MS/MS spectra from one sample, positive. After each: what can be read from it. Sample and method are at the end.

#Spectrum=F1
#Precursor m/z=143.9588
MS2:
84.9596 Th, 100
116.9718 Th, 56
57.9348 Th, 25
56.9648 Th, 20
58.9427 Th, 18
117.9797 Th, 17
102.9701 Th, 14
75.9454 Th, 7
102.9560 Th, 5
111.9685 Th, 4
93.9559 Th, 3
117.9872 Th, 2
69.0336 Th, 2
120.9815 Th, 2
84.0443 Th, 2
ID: Reads as inorganic or metal-containing ion. Observed at 4.1 min. CE 60.

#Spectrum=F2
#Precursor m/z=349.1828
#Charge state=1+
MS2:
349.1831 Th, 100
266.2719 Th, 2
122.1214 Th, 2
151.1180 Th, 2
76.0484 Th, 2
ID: The ion is C14H30NaO8+. This ion alone may not settle the call. Observed at 4.5 min. CE 60.

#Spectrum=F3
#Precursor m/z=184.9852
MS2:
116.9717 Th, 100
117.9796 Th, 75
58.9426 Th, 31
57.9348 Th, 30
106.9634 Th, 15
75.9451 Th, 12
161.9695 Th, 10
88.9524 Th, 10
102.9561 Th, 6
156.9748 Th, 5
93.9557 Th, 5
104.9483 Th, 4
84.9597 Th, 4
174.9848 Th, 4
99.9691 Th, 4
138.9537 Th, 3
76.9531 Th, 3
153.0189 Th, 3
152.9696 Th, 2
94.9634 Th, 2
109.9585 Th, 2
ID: Reads as inorganic or metal-containing ion. The spectrum may be mixed. Observed at 4.5 min. CE 60.

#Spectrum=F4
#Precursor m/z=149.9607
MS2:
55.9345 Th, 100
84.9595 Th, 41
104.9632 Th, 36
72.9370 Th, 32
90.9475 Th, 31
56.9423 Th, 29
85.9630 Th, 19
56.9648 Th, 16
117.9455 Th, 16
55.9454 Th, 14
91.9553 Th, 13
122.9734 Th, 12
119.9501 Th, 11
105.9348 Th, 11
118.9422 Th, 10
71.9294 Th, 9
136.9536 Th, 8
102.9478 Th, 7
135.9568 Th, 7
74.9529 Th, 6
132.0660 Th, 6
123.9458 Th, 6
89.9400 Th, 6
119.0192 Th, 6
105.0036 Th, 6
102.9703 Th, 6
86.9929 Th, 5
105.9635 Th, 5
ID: Reads as inorganic or metal-containing ion. The spectrum may be mixed. Observed at 4.2 min. CE 60.

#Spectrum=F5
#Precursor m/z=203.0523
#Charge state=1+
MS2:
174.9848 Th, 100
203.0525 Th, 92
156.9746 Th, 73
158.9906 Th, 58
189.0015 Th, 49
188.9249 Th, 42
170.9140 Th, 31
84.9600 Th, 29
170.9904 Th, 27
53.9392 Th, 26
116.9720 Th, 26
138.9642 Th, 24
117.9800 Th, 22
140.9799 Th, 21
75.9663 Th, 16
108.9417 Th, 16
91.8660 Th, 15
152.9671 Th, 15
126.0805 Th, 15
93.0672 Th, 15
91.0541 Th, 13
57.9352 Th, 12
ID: Tentative composition C6H12NaO6+. This spectrum alone may not be enough to confirm it. Some main peaks are unassigned, so the spectrum may be mixed. Observed at 4.2 min. CE 60.

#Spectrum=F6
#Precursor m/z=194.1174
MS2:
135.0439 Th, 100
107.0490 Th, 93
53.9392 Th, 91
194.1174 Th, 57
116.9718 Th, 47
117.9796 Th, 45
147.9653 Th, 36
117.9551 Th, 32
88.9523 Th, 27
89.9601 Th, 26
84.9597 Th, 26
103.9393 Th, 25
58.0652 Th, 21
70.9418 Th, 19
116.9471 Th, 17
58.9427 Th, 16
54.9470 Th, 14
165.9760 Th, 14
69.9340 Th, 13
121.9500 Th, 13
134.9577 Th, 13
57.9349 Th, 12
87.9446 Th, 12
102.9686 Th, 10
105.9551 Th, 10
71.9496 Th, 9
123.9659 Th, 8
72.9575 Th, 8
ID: The ion is C11H16NO2+. Some main peaks are unassigned, so the spectrum may be mixed. Observed at 4.1 min. CE 60.

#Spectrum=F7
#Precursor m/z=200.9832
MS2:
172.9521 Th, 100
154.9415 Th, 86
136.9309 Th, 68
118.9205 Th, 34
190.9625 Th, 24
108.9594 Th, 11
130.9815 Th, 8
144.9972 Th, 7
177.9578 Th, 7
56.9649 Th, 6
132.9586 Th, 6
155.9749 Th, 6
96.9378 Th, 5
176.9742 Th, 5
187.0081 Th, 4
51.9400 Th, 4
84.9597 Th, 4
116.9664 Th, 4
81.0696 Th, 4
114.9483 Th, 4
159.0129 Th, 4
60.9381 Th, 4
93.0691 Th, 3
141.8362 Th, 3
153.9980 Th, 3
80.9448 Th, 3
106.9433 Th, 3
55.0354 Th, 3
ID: Reads as inorganic or metal-containing ion. Observed at 3.9 min. CE 60.

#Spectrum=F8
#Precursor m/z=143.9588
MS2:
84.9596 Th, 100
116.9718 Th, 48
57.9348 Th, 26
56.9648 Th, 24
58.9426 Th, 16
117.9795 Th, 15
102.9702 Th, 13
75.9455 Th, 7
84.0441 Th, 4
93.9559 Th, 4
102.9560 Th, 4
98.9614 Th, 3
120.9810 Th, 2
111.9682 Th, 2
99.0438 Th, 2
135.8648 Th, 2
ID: Reads as inorganic or metal-containing ion. Observed at 4.7 min. CE 60.

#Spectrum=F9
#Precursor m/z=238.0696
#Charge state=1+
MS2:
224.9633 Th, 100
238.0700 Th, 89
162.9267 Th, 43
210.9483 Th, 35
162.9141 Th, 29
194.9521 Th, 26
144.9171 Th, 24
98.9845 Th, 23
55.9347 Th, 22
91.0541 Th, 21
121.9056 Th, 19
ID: The ion is C10H9N5NaO+. This ion alone may not settle the call. Some main peaks are unassigned, so the spectrum may be mixed. Observed at 4.2 min. CE 60.

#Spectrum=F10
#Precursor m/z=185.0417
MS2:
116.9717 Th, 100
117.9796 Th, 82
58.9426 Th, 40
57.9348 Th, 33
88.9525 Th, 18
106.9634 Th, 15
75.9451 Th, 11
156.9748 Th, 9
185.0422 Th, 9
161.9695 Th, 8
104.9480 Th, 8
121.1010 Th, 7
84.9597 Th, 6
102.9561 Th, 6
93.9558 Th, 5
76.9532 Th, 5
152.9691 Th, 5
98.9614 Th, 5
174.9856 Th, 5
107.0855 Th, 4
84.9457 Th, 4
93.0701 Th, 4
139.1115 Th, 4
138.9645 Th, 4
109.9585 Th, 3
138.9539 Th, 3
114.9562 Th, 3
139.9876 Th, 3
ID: Tentative composition C6H10NaO5+. This spectrum alone may not be enough to confirm it. Some main peaks are unassigned, so the spectrum may be mixed. The spectrum may be mixed. Observed at 4.7 min. CE 60.

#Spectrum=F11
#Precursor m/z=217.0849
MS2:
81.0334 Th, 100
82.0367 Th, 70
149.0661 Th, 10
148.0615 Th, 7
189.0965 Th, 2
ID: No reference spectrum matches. Formula: undetermined. The spectrum may be mixed. Observed at 4.2 min. CE 60.

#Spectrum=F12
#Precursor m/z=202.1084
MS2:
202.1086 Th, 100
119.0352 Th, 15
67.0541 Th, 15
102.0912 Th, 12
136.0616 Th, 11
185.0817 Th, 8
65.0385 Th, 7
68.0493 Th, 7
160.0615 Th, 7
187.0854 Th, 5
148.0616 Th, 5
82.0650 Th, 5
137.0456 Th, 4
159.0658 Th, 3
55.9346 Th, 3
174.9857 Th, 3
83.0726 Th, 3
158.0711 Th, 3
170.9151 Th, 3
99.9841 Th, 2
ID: Tentatively Zeatin, CC(=CCNc1nc[nH]c2ncnc1-2)CO or a related isomer (C10H13N5O, [M+H-H2O]+). Observed at 4.5 min. CE 60.
Possible structures for C10H13N5O [M+H-H2O]+ (probability): Zeatin, CC(=CCNc1nc[nH]c2ncnc1-2)CO, p=0.38 | 1-cyclopropyl-2-(7H-purin-6-ylamino)ethanol, OC(CNc1ncnc2nc[nH]c12)C1CC1, p=0.11 | 3-methyl-1-(7H-purin-6-yl)pyrrolidin-3-ol, CC1(O)CCN(c2ncnc3nc[nH]c23)C1, p=0.08 | C=C(C)C(O)CNc1ncnc2nc[nH]c12 (in silico), p=0.06 | not listed, p=0.37
Peaks: 202.1086 precursor | 187.0854 C9H9N5+• | 185.0817 C10H9N4+ | 160.0615 C7H6N5+ | 159.0658 C8H7N4+ | 158.0711 C9H8N3+ | 148.0616 C6H6N5+ | 136.0616 C5H6N5+ | 119.0352 C5H3N4+ | 82.0650 C5H8N+ | 68.0493 C4H6N+ | 67.0541 C5H7+ | 65.0385 C5H5+

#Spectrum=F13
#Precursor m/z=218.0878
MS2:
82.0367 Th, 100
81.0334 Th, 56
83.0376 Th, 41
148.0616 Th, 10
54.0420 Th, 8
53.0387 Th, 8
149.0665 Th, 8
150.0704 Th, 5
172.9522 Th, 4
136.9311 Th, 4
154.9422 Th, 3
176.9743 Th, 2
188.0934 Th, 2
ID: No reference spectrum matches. Formula: undetermined. The spectrum may be mixed. Observed at 4.2 min. CE 60.

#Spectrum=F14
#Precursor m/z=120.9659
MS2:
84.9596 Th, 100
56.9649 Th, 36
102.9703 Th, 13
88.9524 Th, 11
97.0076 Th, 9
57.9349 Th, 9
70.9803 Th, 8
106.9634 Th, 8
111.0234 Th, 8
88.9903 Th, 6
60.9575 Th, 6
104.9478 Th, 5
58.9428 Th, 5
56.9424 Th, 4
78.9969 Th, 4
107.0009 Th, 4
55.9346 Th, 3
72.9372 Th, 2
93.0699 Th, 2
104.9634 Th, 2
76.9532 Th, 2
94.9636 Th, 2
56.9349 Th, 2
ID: Reads as inorganic or metal-containing ion. The spectrum may be mixed. Observed at 4.3 min. CE 60.

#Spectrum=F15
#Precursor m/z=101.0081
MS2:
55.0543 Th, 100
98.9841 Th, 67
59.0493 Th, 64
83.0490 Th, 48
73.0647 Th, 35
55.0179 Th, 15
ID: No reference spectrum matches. Formula: undetermined. Observed at 4.5 min. CE 60.

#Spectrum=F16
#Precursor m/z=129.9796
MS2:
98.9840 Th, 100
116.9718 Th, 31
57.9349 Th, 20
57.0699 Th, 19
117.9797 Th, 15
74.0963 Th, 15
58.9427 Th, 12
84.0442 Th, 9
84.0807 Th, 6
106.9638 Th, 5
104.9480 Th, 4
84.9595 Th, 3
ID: Reads as inorganic or metal-containing ion. The spectrum may be mixed. Observed at 4.0 min. CE 60.

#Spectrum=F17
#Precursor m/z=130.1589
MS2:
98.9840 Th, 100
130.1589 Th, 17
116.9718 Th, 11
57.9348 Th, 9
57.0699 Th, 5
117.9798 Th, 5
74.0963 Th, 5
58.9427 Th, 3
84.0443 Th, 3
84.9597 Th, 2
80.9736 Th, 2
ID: The ion is C8H20N+. Some main peaks are unassigned, so the spectrum may be mixed. The spectrum may be mixed. Observed at 4.1 min. CE 60.

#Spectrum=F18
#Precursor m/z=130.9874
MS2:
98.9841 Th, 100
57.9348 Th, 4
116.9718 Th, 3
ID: Reads as inorganic or metal-containing ion. The spectrum may be mixed. Observed at 4.7 min. CE 60.

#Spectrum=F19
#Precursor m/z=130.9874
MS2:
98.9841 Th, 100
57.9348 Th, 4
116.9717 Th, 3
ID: Reads as inorganic or metal-containing ion. The spectrum may be mixed. Observed at 4.2 min. CE 60.

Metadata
Acquired on: Thermo Q Exactive Orbitrap
Run type: standard
Material: cytokinins mix
Method: positive mode
Run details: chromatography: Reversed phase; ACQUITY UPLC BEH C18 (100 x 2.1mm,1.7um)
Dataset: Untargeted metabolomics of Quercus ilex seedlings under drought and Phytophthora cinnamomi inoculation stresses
